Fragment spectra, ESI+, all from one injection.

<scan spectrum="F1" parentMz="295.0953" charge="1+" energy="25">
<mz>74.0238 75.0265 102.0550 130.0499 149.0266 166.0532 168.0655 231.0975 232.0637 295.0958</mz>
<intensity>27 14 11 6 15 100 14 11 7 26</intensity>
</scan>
[M+H]+ of C10H18N2O6S; best candidate, uncertain: gamma-Glutamyl-methionine sulfoxide, C[S+]([O-])CCC(NC(=O)CCC(N)C(=O)O)C(=O)O. Likely class: Carboxylic acids and derivatives. (p = 0.54). Eluted at 2.3 min.
Peak formulas, by exact mass: 295.0958: C10H19N2O6S+ precursor; 232.0637: C9H14NO4S+ (CH5NO2 lost); 231.0975: C9H15N2O5+ (CH4OS lost); 168.0655: C8H10NO3+; 166.0532: C5H12NO3S+; 149.0266: C5H9O3S+; 130.0499: C5H8NO3+; 102.0550: C4H8NO2+; 75.0265: C3H7S+; 74.0238: C2H4NO2+
Chance of each structure for C10H18N2O6S [M+H]+: 0.54 gamma-Glutamyl-methionine sulfoxide, C[S+]([O-])CCC(NC(=O)CCC(N)C(=O)O)C(=O)O; 0.04 C[S+]([O-])CCC(NC(=O)C(N)CCC(=O)O)C(=O)O; 0.42 something else

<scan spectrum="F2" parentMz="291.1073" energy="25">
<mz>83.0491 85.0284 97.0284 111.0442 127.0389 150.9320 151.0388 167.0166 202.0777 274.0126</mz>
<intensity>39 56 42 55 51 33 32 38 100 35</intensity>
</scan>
Tentative composition C12H19O8+. Some main peaks are unassigned, so the spectrum may be mixed. Eluted at 2.1 min.

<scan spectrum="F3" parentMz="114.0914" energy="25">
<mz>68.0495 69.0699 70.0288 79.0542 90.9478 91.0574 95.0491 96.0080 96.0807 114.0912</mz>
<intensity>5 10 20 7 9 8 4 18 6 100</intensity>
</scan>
Likely formula C6H11NO ([M+H]+, ion C6H12NO+). (p = 0.74) The spectrum may be mixed. Eluted at 2.3 min.
Peak formulas, by exact mass: 114.0912: C6H12NO+ precursor; 96.0807: C6H10N+ (H2O lost); 79.0542: C6H7+ (H2O + NH3 lost); 70.0288: C3H4NO+ (C3H8 lost); 69.0699: C5H9+ (CH3NO lost); 68.0495: C4H6N+ (C2H6O lost)
Chance of each structure: 0.35 Caprolactam, OC1=NCCCCC1 as [M+H]+; 0.04 1-imino-4-methylpentan-2-one, CC(C)CC(=O)C=N as [M+H]+; 0.03 Aminocaproic acid, NCCCCCC(=O)O as [M+H-H2O]+; 0.03 2-hydroxyhexanenitrile, CCCCC(O)C#N as [M+H]+; 0.55 something else

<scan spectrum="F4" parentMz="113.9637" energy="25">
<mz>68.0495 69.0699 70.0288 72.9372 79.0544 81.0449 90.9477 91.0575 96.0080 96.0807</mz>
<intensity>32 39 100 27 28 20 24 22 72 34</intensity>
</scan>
No formula scored well. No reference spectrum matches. The spectrum may be mixed. Eluted at 2.3 min.

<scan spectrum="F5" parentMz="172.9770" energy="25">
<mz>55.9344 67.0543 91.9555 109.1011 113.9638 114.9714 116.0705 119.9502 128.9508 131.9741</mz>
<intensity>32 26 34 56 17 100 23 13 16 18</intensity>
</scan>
Reads as inorganic or metal-containing ion. (p = 0.80). Eluted at 2.4 min.

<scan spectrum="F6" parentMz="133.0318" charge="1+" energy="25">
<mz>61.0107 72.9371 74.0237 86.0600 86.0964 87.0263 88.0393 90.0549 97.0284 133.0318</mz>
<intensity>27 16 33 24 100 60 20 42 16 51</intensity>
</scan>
Mass differences fit CH2O2 to 87.0263. No formula scored well. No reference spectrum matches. Eluted at 2.2 min.

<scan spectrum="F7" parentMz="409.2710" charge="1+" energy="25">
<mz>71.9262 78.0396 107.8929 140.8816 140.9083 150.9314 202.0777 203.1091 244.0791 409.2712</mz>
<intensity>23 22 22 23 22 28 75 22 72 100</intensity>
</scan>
Ion formula C22H42KO4+; adduct and structure open. This ion alone may not settle the call. Some main peaks are unassigned, so the spectrum may be mixed. Eluted at 2.2 min.

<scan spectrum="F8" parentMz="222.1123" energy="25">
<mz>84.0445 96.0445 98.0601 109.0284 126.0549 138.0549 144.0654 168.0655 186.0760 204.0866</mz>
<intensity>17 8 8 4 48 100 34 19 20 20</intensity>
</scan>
Likely formula C12H15NO3 ([M+H]+, ion C12H16NO3+). A better scan would help confirm this. (p = 0.75) The spectrum may be mixed. Eluted at 2.0 min.
Peak formulas, by exact mass: 168.0655: C8H10NO3+ (C4H6 lost); 144.0654: C6H10NO3+ (C6H6 lost); 138.0549: C7H8NO2+ (C5H8O lost); 126.0549: C6H8NO2+ (C6H8O lost); 98.0601: C5H8NO+; 96.0445: C5H6NO+; 84.0445: C4H6NO+
Chance of each structure for C12H15NO3 [M+H]+: 0.37 CCC(C)C1C(=O)OCc2ccc(C=O)n21; 0.03 Cc1ccc(C=O)n1C1C(=O)OC(C)C1C (in silico); 0.60 something else

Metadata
Organism or sample type: Homo sapiens
Acquired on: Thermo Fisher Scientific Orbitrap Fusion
Material: infant stool
Extract: methanol
Clinical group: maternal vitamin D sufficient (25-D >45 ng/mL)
This injection: chromatography: Reversed phase; Phenomenex Luna C18 (100 mm x 1 mm, 3-micron, 100 angstrom Pore); vitamin d status: High; sample source: Infant Stool MS Ionization
Project: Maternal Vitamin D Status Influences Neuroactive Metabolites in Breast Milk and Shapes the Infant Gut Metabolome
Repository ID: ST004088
